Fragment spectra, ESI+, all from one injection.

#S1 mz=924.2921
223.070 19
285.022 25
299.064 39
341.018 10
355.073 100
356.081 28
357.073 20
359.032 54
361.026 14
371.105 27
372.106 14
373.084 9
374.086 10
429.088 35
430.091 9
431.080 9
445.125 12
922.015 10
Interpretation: Reads as siloxane background ion. This scan alone may not settle the call. Estimated probability 0.91. tR 1020 s.

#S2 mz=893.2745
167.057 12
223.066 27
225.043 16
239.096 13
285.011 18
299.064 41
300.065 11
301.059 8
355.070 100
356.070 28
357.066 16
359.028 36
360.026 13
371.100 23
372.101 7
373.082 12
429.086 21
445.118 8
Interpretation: Reads as siloxane background ion. Estimated probability 0.95. tR 974 s.

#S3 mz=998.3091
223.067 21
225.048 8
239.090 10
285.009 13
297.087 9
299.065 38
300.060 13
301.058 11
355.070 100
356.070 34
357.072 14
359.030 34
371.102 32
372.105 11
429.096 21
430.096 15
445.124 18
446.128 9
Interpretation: Reads as siloxane background ion. Estimated probability 0.95. tR 982 s.

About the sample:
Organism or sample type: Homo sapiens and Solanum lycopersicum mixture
Mass spectrometer: maXis
Study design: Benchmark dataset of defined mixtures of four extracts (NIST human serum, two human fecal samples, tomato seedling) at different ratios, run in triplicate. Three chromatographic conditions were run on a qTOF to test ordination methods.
Run details: material: mixture of human serum (NIST SRM 1950), human fecal extracts and tomato seedling extract; extract: 70/30 methanol/water, SPE Oasis HLB; serum percent: 100
Title: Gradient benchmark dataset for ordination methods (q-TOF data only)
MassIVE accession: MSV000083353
